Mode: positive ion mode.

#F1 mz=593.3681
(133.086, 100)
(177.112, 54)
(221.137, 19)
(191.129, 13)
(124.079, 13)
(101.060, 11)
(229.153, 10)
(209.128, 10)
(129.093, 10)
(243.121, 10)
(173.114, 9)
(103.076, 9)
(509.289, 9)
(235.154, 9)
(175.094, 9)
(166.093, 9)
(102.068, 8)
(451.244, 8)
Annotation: Fragments with one fitting formula: 133.086 C6H13O3+, 101.060 C5H9O2+. Commonly read as 133.086 (polyethylene glycol unit), though other structures fit. Retention time: 409 s.

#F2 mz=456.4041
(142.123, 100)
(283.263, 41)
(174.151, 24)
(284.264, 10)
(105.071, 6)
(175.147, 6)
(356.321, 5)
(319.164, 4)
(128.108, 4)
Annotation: Tentative composition C27H54NO4+. Retention time: 712 s.
Annotated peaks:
m/z 128.108 C7H14NO+
m/z 142.123 C8H16NO+
m/z 175.147 C13H19+
m/z 283.263 C18H35O2+

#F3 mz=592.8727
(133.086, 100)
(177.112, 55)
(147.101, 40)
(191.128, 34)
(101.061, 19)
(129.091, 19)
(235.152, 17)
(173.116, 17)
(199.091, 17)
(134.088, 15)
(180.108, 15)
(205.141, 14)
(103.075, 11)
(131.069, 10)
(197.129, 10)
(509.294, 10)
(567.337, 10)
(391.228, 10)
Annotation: Fragments with one fitting formula: 133.086 C6H13O3+, 103.075 C5H11O2+. Commonly read as 133.086 (polyethylene glycol unit), though other structures fit. Retention time: 434 s.

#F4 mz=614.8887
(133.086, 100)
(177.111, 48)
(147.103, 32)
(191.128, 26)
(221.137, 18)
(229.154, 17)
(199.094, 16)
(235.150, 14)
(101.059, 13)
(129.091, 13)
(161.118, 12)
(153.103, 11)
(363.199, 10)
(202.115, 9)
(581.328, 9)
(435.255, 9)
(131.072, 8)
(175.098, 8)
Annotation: Fragments with one fitting formula: 161.118 C8H17O3+, 153.103 C8H13N2O+, 133.086 C6H13O3+, 129.091 C7H13O2+. Commonly read as 133.086 (polyethylene glycol unit), though other structures fit. Retention time: 433 s.

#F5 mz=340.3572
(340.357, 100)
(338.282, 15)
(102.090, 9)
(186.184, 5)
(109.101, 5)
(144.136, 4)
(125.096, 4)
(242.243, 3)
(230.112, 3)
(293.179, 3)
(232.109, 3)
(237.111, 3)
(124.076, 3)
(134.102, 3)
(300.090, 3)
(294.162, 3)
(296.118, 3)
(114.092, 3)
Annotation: Fragments with one fitting formula: 124.076 C7H10NO+, 109.101 C8H13+. Retention time: 629 s.

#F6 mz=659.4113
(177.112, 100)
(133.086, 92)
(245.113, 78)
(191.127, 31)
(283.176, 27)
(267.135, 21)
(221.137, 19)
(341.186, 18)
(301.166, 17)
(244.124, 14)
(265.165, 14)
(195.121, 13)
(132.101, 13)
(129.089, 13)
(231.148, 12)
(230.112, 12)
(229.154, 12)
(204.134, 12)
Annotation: Fragments with one fitting formula: 133.086 C6H13O3+. Commonly read as 133.086 (polyethylene glycol unit), though other structures fit. Retention time: 407 s.

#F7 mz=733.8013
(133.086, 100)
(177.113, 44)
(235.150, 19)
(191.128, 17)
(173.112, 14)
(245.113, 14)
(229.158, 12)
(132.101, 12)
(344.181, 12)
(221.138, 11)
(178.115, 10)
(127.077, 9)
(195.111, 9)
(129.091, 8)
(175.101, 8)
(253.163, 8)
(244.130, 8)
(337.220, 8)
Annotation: Fragments with one fitting formula: 133.086 C6H13O3+. Commonly read as 133.086 (polyethylene glycol unit), though other structures fit. Retention time: 410 s.

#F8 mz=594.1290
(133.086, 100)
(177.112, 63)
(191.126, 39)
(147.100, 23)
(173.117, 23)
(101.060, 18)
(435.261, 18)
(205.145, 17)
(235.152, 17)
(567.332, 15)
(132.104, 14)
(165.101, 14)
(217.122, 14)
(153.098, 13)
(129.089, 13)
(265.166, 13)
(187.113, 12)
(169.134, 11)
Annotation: Fragments with one fitting formula: 173.117 C9H17O3+, 169.134 C9H17N2O+, 133.086 C6H13O3+, 101.060 C5H9O2+. Commonly read as 133.086 (polyethylene glycol unit), though other structures fit. Retention time: 434 s.

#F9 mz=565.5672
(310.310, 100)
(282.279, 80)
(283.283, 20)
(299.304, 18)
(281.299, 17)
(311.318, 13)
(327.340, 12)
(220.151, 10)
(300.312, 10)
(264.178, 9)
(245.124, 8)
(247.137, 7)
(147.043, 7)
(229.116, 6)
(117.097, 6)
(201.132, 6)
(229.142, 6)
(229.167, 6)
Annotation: Tentative composition C36H73N2O2+. Retention time: 490 s.
Annotated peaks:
m/z 282.279 C18H36NO+
m/z 299.304 C18H39N2O+
m/z 310.310 C20H40NO+
Ranked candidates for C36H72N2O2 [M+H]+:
N-[2-(hexadecanoylamino)ethyl]octadecanamide, CCCCCCCCCCCCCCCCCC(=O)NCCNC(=O)CCCCCCCCCCCCCCC 0.32
N-[4-(hexadecanoylamino)butyl]hexadecanamide, CCCCCCCCCCCCCCCC(=O)NCCCCNC(=O)CCCCCCCCCCCCCCC 0.05
something else 0.63

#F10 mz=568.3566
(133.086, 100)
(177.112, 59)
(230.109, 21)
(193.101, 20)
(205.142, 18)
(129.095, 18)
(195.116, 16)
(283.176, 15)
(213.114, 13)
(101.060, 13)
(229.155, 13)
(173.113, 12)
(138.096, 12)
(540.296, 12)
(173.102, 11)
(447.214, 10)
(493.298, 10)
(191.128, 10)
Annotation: Fragments with one fitting formula: 133.086 C6H13O3+, 101.060 C5H9O2+. Commonly read as 133.086 (polyethylene glycol unit), though other structures fit. Retention time: 428 s.

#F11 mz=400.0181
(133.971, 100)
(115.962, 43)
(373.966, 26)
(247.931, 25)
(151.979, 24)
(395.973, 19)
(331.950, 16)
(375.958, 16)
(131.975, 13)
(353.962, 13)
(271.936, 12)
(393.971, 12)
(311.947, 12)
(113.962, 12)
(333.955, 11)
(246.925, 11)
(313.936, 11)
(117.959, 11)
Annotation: Likely inorganic or metal-containing ion. Retention time: 804 s.

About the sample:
Source: Cutibacterium acnes
Instrument: maXis
Preparation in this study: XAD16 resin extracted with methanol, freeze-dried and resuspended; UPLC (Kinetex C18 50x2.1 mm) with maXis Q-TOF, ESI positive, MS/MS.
Sample metadata: treatment: monoculture; method: C18 reversed phase, maXis Q-TOF, ESI positive; setting: anaerobic; medium: BHI with XAD16; extract: methanol-water (4:1); material: culture XAD16 extract; strain: KPA171202
Dataset: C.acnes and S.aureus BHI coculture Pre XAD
